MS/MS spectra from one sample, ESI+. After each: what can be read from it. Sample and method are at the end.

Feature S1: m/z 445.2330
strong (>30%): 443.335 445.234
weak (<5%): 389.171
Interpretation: Composition C20H39NaO7P+; not identified further. Another ion of the same compound would help confirm this. Some main peaks are unassigned, so the spectrum may be mixed. Observed at 4.9 min.

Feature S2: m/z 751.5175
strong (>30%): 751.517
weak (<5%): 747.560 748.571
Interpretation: Composition C37H76NaO13+; not identified further. Another ion of the same compound would help confirm this. Observed at 4.8 min.

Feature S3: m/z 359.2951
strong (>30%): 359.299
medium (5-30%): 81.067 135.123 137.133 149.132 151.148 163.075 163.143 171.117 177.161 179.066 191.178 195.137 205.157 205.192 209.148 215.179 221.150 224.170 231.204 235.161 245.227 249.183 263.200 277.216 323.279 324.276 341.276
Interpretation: Low-mass fragments fit 151.148 C11H19+, 137.133 C10H17+. Observed at 4.7 min.

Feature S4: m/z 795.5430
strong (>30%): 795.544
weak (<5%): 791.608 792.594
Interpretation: Tentative composition C39H80NaO14+. Another ion of the same compound would help confirm this. Observed at 4.8 min.

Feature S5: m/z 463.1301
strong (>30%): 223.064 299.061
medium (5-30%): 98.058 133.085 224.062 225.052 281.053 297.077 298.086 300.060 301.064 350.278 355.076 356.069 357.067 371.104 372.097 373.092 401.340 423.345 460.295 461.285
weak (<5%): 167.071 227.019 249.989 305.175 359.026 429.321
Interpretation: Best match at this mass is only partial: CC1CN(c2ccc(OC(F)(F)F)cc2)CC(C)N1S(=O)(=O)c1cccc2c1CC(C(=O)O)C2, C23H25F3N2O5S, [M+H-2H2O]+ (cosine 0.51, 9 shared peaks). Observed at 5.1 min.

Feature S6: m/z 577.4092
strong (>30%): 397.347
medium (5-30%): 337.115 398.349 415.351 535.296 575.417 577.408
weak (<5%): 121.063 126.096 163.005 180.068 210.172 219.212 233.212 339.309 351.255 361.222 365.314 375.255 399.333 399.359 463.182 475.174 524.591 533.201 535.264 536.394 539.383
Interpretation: Tentative composition C34H57O7+. This scan alone may not settle the call. Confidence 0.78. Observed at 5.1 min.
Structure candidates for C34H56O7 [M+H]+, most likely first: CC1CCC2(CC3CC4C5CCC6CC(OC7OC(CO)C(O)C(O)C7O)CCC6(C)C5CCC4(C)C3C2C)OC1: 0.16 | CC(C)C(C)CCC(C)C1CCC2C3CC=C4CC(OC5OC(CO)C(O)C(O)C5O)CCC4(C)C3C(=O)CC12C: 0.10 | not listed: 0.74
Peak assignments: 397.347 C28H45O+ loss of C6H12O6 | 577.408 precursor

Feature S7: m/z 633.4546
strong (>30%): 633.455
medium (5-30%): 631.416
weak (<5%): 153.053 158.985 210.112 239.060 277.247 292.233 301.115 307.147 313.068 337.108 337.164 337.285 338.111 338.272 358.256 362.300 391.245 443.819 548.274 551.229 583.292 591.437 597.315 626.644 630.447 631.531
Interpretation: Tentative composition C32H66NaO10+. Another ion of the same compound would help confirm this. Observed at 5.0 min.

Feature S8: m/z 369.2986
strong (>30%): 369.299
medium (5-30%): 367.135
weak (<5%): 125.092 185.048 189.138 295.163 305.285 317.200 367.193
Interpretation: Tentative composition C22H41O4+. This scan alone may not settle the call. Observed at 5.1 min.

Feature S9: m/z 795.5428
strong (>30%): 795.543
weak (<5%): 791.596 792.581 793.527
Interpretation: Tentative composition C39H80NaO14+. Another ion of the same compound would help confirm this. Observed at 4.8 min.

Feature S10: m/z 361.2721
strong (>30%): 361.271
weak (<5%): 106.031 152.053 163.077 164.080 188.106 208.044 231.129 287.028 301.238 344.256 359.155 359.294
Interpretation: Tentative composition C23H37O3+. Another ion of the same compound would help confirm this. Observed at 5.0 min.

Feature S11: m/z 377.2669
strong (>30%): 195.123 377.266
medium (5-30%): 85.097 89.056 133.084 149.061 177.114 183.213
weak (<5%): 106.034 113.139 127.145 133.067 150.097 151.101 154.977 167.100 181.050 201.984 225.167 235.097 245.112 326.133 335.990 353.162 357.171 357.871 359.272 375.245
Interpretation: Tentative composition C23H37O4+. This spectrum alone may not be enough to confirm it. Observed at 5.0 min.

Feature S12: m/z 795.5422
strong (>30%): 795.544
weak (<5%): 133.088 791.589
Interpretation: Tentative composition C39H80NaO14+. Another ion of the same compound would help confirm this. Observed at 4.8 min.

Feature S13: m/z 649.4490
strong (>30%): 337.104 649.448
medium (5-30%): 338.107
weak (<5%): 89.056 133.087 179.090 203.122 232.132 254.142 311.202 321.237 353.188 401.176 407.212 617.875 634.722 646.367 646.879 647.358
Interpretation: Tentative composition C32H66NaO11+. Another ion of the same compound would help confirm this. Observed at 4.7 min.

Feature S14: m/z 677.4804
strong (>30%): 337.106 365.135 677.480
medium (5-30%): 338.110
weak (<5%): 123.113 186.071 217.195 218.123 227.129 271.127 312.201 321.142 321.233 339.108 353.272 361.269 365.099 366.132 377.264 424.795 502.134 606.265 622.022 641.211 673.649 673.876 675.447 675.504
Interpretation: Tentative composition C34H70NaO11+. Another ion of the same compound would help confirm this. Observed at 5.0 min.

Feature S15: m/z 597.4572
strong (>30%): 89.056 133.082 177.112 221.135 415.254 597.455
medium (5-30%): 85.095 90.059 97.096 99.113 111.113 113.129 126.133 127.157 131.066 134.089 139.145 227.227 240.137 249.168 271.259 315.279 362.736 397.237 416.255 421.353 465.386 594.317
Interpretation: C31H65O10+; most likely C31H64O10 as [M+H]+. No structure assigned. Observed at 4.9 min.

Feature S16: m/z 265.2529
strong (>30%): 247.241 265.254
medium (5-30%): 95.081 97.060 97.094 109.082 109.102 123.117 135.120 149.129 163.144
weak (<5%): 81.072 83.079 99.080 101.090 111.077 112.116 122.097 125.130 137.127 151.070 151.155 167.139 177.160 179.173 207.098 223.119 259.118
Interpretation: Composition C18H33O+; not identified further. Observed at 4.8 min.

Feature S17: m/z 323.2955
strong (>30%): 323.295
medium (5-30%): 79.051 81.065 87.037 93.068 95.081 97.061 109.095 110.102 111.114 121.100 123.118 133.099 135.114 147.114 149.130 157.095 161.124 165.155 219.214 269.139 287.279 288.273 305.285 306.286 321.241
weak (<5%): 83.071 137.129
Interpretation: Mass differences fit H2O to 305.285. Low-mass fragments fit 123.118 C9H15+. Observed at 4.9 min.

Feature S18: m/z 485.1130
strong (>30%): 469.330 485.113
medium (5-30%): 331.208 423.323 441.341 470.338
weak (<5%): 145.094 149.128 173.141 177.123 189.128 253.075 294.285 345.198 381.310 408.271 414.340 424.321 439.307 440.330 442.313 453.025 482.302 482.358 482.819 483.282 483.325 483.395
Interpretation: Tentative composition C23H21F3N2NaO3S+. Another ion of the same compound would help confirm this. Observed at 5.1 min.

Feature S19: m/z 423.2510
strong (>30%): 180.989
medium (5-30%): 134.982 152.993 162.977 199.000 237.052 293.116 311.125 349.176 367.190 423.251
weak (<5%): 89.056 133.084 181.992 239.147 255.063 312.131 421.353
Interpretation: Likely dibutyl 2-dibutoxyphosphorylbutanedioate, CCCCOC(=O)CC(C(=O)OCCCC)P(=O)(OCCCC)OCCCC (C20H39O7P, [M+H]+). Confidence 0.76. Observed at 4.9 min.
Structure candidates for C20H39O7P [M+H]+, most likely first: dibutyl 2-dibutoxyphosphorylbutanedioate, CCCCOC(=O)CC(C(=O)OCCCC)P(=O)(OCCCC)OCCCC: 0.76 | not listed: 0.24
Peak assignments: 134.982 C3H4O4P+ | 152.993 C3H6O5P+ | 162.977 C4H4O5P+ | 180.989 C4H6O6P+ | 237.052 C8H14O6P+ loss of C12H26O | 255.063 C8H16O7P+ loss of C12H24 | 293.116 C12H22O6P+ loss of C8H18O | 311.125 C12H24O7P+ loss of C8H16 | 349.176 C16H30O6P+ loss of C4H10O | 367.190 C16H32O7P+ loss of C4H8 | 423.251 precursor

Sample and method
Organism: Homo sapiens
MS platform: maXis
Material: feces
Clinical group: healthy
Study: DrugMetabolism
Keywords: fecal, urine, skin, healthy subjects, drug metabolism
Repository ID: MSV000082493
